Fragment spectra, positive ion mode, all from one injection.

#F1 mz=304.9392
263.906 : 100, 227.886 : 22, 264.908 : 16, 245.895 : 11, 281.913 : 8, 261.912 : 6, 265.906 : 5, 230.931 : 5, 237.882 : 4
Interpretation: Likely inorganic or metal-containing ion. Confidence 0.80. Retention 0.1 min.

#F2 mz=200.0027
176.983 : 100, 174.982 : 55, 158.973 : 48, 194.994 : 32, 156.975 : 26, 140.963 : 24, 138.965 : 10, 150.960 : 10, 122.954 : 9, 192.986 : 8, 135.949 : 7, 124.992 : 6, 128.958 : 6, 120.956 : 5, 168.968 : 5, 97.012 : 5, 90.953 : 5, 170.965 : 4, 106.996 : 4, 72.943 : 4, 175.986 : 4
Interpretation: Likely inorganic or metal-containing ion. Confidence 0.80. Retention 0.1 min.

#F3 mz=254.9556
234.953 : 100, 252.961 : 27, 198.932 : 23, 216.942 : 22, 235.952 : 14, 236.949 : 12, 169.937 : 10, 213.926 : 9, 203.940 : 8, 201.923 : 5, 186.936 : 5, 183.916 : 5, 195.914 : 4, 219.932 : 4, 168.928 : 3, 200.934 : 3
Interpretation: Likely inorganic or metal-containing ion. Confidence 0.80. Retention 0.2 min.

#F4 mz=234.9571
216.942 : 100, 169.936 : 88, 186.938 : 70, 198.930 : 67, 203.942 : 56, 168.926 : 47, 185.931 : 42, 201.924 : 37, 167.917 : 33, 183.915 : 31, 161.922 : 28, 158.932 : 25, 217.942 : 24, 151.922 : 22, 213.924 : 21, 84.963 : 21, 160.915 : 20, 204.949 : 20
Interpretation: Likely inorganic or metal-containing ion. Confidence 0.80. Retention 0.2 min.

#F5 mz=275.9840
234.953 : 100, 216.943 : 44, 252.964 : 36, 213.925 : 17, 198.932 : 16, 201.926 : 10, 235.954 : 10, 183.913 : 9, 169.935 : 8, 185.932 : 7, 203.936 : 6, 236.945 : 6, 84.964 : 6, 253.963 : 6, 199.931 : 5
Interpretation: Likely inorganic or metal-containing ion. Confidence 0.80. Retention 0.2 min.

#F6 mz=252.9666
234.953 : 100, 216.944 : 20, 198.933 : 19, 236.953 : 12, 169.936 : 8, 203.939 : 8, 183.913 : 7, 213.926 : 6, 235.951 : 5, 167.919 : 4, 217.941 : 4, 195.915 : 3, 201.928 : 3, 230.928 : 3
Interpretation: Likely inorganic or metal-containing ion. Confidence 0.80. Retention 0.2 min.

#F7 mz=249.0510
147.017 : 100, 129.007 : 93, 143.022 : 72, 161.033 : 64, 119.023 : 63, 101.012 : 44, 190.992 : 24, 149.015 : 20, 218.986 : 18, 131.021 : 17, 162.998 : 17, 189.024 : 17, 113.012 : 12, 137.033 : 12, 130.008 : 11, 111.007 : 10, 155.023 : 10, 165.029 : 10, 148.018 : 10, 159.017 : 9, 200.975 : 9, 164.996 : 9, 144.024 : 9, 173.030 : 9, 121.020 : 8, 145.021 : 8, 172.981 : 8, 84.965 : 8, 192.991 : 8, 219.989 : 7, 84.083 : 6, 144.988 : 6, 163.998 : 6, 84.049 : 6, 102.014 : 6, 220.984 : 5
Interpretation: Reads as calcium adduct ion (CaC11H14N2Cl+). Confidence 0.58. Retention 0.3 min.

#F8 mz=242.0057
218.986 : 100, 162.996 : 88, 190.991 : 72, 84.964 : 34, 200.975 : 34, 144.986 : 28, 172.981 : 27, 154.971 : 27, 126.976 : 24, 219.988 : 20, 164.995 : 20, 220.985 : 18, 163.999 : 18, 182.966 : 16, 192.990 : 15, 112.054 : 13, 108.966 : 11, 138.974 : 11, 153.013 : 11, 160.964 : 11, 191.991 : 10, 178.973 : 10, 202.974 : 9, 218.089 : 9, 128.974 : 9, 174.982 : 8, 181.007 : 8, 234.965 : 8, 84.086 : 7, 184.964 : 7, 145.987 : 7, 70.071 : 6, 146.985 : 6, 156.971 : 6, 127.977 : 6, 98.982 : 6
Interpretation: Likely inorganic or metal-containing ion. Confidence 0.80. Retention 0.3 min.

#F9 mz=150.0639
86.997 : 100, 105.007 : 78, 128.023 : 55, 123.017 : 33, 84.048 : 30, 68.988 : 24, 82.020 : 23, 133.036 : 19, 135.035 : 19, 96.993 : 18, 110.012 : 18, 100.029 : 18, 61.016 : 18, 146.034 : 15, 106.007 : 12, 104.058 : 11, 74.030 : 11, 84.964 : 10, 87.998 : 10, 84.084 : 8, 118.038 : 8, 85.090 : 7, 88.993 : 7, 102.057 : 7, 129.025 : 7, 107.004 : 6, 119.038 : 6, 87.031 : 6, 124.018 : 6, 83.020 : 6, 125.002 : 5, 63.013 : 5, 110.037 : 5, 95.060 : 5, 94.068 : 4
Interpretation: Mass differences fit C2H7N to 105.007, CH2O2 to 104.058. Retention 0.4 min.

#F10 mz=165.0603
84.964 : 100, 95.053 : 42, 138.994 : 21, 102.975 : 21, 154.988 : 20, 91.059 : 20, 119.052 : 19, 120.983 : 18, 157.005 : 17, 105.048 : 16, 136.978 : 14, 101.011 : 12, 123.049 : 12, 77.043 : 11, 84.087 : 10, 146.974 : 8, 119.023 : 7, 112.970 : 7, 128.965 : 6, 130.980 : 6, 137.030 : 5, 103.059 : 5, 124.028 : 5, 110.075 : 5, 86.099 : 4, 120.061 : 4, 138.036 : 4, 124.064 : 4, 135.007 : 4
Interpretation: Mass differences fit C2H2O to 123.049, C2H2O3 to 91.059. Retention 0.4 min.

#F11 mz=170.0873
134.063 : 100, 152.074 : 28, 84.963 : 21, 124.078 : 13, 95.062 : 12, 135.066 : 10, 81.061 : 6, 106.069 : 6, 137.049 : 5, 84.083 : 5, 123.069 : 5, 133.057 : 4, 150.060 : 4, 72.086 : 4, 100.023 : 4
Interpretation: No annotation. Retention 0.5 min.

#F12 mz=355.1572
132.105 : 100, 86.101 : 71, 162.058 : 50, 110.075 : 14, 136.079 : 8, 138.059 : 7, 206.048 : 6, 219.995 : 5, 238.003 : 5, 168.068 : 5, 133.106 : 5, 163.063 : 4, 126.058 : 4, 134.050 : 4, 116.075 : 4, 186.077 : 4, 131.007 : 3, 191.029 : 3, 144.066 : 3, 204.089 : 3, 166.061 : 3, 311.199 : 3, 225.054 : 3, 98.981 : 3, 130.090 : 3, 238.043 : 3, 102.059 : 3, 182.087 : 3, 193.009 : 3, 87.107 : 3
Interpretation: Ion formula probably C22H19N4O+. This spectrum alone may not be enough to confirm it. Some main peaks are unassigned, so the spectrum may be mixed. Retention 0.6 min.

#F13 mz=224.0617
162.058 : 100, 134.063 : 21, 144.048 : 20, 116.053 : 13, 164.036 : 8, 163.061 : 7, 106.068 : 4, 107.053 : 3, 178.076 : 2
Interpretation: Unassigned. Retention 0.9 min.

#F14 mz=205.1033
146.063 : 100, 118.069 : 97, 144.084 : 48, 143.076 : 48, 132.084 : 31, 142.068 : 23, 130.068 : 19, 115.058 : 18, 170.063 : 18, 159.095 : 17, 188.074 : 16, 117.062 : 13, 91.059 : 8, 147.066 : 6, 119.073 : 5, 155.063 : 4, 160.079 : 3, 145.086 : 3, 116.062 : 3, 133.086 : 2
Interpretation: Candidate ion formulas, none certain: C8H17N2O2S+ 0.55. If right, neutral C8H16N2O2S, [M+H]+. If C8H17N2O2S+: fragment formulas: 188.074 C8H14NO2S+, 159.095 C7H15N2S+, 155.063 C7H11N2S+, 146.063 C6H12NOS+, 144.084 C7H14NS+, 142.068 C7H12NS+, 132.084 C6H14NS+, 130.068 C6H12NS+, 118.069 C5H12NS+, 115.058 C6H11S+, 91.059 C4H11S+. Retention 2.3 min.

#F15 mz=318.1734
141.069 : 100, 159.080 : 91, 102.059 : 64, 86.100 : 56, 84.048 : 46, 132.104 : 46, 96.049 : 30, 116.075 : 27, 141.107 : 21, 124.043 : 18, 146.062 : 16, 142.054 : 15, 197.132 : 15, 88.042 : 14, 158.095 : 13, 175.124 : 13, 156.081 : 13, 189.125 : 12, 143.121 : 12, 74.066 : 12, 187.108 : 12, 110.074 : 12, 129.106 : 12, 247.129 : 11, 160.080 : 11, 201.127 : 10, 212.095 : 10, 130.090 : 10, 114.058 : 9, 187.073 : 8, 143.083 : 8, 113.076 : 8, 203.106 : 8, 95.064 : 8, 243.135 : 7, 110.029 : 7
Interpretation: Reads as calcium adduct ion (CaC17H28NO2+). Confidence 0.58. Retention 2.4 min.

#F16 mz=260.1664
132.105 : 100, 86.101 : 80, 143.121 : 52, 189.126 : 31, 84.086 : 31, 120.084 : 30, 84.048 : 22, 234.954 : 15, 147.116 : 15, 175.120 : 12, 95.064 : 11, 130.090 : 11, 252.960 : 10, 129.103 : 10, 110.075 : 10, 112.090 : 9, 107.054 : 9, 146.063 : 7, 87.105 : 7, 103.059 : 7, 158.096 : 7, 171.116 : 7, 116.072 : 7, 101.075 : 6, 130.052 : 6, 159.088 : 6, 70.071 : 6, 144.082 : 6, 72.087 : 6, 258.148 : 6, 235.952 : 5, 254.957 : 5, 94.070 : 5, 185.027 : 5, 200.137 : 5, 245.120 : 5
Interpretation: Unknown. Retention 2.5 min.

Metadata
Species: Mus musculus
Mass spectrometer: impact
Method: LC-MS C18 positive ESI, maXis Impact
Treatment: uninfected control
Material: feces
Time: day 90 post-infection
Extract: 50% methanol
Infection phase: post
Latitude and longitude as deposited: 32.84 N, 117.26 W
Health: healthy
Repository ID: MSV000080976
